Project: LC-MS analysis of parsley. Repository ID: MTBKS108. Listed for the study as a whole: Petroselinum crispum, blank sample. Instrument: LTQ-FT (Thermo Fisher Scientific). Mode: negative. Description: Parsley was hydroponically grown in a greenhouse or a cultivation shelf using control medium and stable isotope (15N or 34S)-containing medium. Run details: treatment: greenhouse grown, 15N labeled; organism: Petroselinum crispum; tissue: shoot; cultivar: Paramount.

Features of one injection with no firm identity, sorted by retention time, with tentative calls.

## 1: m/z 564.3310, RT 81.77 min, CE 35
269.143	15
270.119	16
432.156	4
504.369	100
Best ion formula, uncertain: C27H51NO9P-. Much of the strong signal is not assigned to this ion.

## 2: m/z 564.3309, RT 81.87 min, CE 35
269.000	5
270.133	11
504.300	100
Best ion formula, uncertain: C27H51NO9P-. This scan alone may not settle the call. Much of the strong signal is not assigned to this ion.

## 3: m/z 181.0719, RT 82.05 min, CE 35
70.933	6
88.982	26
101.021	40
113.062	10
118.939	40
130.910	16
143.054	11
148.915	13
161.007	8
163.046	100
Best ion formula, uncertain: C6H13O6-. This scan alone may not settle the call. Much of the strong signal is not assigned to this ion.

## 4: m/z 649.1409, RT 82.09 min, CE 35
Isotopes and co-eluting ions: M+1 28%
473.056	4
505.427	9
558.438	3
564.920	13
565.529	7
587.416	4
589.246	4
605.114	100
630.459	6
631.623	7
Formula candidates: C29H29O17- (score 0.39, explains 26%).

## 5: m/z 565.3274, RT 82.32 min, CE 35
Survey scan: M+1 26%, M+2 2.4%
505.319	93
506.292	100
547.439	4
Formula candidates: C33H45N2O6- (score 0.37, explains 81%).

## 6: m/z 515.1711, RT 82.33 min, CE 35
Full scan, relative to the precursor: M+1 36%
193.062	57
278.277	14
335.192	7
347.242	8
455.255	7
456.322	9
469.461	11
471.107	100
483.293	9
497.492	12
Best ion formula, uncertain: C30H27O8-. Estimated probability 0.54.
Assigned peaks: 471.107 C27H19O8- (C3H8 lost)

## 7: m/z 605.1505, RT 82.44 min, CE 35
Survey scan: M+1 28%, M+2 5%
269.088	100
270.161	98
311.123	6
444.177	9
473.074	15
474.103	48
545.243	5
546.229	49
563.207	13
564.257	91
Best ion formula, uncertain: C28H29O15-.

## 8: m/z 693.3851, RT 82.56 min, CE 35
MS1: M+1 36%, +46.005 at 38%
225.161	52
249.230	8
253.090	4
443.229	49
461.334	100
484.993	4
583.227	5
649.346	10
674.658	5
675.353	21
Best ion formula, uncertain: C37H57O12-. This scan alone may not settle the call.

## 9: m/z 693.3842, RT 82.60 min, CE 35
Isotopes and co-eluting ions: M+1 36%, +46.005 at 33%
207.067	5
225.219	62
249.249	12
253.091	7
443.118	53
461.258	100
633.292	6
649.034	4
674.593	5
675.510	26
Best ion formula, uncertain: C37H57O12-.

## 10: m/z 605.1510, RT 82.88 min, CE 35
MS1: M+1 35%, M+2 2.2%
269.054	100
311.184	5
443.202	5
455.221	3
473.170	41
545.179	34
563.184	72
The ion is C28H29O15-. This scan alone may not settle the call. Much of the strong signal is not assigned to this ion.

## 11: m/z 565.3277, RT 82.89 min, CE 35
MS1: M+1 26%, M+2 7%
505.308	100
Mass differences fit C2H4O2 to 505.308. Formula candidates: C33H45N2O6- (score 0.23, explains 63%).

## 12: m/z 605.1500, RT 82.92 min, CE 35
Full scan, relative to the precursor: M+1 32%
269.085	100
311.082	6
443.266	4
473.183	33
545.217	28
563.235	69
The ion is C28H29O15-. This scan alone may not settle the call. Much of the strong signal is not assigned to this ion.

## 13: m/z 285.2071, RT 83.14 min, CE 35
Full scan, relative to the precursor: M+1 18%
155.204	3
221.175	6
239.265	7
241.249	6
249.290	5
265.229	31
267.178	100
Best ion formula, uncertain: C16H29O4-. Much of the strong signal is not assigned to this ion.

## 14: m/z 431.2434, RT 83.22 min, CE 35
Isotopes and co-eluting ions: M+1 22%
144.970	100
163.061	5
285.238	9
Best ion formula, uncertain: C25H35O6-. This scan alone may not settle the call. Much of the strong signal is not assigned to this ion.

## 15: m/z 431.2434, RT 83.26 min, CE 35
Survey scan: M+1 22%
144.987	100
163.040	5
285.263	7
Best ion formula, uncertain: C25H35O6-. This scan alone may not settle the call. Much of the strong signal is not assigned to this ion.

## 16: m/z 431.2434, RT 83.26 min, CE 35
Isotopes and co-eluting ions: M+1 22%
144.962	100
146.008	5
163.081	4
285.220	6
Best ion formula, uncertain: C25H35O6-. This scan alone may not settle the call. Much of the strong signal is not assigned to this ion.

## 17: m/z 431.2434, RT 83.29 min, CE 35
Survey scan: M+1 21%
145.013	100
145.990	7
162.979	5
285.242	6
Best ion formula, uncertain: C25H35O6-. This scan alone may not settle the call.

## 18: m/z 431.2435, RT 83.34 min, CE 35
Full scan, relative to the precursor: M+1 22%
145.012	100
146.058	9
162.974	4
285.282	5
Best ion formula, uncertain: C25H35O6-. This scan alone may not settle the call. Much of the strong signal is not assigned to this ion.

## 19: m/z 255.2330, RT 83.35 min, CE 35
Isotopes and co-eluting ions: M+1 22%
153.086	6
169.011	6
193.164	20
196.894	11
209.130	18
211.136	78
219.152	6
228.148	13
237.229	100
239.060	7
Best ion formula, uncertain: C16H31O2-. Much of the strong signal is not assigned to this ion.

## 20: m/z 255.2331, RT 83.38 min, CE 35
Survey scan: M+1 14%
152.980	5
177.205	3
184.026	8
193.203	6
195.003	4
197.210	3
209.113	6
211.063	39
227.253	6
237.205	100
Best ion formula, uncertain: C16H31O2-. Much of the strong signal is not assigned to this ion.

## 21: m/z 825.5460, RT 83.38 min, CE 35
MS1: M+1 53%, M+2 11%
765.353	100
Best ion formula, uncertain: C45H79NO10P-. The selected precursor is its M+1 isotope peak.

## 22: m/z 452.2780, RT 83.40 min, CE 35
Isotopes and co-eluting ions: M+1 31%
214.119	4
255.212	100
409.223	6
Likely formula C21H44NO7P ([M-H]-, ion C21H43NO7P-). This scan alone may not settle the call. Estimated probability 0.71.
Assigned peaks: 255.212 C19H27- (C2H16NO7P lost)

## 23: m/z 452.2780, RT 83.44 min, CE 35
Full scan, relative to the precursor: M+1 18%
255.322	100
Best ion formula, uncertain: C21H43NO7P-. Much of the strong signal is not assigned to this ion.

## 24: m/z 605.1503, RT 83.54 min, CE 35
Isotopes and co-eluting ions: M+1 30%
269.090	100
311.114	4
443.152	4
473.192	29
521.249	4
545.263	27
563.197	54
Best ion formula, uncertain: C28H29O15-. This scan alone may not settle the call. Much of the strong signal is not assigned to this ion.

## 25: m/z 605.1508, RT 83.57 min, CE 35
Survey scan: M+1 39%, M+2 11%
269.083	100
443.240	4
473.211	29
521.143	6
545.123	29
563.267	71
Best ion formula, uncertain: C28H29O15-. This scan alone may not settle the call. Much of the strong signal is not assigned to this ion.

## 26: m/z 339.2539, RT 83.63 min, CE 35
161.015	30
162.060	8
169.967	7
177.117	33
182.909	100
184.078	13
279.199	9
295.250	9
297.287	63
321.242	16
Best ion formula, uncertain: C20H35O4-. Much of the strong signal is not assigned to this ion. The spectrum may be mixed.

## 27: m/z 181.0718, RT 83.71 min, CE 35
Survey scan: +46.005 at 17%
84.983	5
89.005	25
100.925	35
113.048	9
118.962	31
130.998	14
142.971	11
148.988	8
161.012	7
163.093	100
Best ion formula, uncertain: C6H13O6-. This scan alone may not settle the call. Much of the strong signal is not assigned to this ion.

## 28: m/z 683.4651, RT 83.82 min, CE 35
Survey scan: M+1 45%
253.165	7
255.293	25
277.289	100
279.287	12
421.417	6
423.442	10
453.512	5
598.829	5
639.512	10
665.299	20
Formula candidates: C40H63N2O7- (score 0.10, explains 35%).

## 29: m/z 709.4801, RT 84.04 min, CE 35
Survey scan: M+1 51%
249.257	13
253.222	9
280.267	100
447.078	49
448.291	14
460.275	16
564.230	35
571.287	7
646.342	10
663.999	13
Best ion formula, uncertain: C40H70O8P-. This scan alone may not settle the call. Much of the strong signal is not assigned to this ion.

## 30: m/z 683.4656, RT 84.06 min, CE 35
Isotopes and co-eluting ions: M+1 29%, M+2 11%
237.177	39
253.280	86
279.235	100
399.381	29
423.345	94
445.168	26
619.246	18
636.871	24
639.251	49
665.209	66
Best ion formula, uncertain: C38H68O8P-. Much of the strong signal is not assigned to this ion.

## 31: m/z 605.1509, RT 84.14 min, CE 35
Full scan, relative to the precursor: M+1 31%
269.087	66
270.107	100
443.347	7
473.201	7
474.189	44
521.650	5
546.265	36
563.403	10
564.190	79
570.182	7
Best ion formula, uncertain: C28H29O15-. This scan alone may not settle the call.

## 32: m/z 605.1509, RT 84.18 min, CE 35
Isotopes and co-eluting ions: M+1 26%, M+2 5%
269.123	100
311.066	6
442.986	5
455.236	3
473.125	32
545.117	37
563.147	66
Best ion formula, uncertain: C28H29O15-. This scan alone may not settle the call.

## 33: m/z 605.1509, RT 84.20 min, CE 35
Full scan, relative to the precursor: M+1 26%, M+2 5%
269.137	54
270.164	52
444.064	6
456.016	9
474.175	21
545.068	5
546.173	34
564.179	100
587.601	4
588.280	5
Best ion formula, uncertain: C28H29O15-. This scan alone may not settle the call. Much of the strong signal is not assigned to this ion.

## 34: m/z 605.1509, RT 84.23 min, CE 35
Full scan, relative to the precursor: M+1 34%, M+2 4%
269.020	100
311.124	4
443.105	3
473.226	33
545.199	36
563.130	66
Best ion formula, uncertain: C28H29O15-. This scan alone may not settle the call. Much of the strong signal is not assigned to this ion.
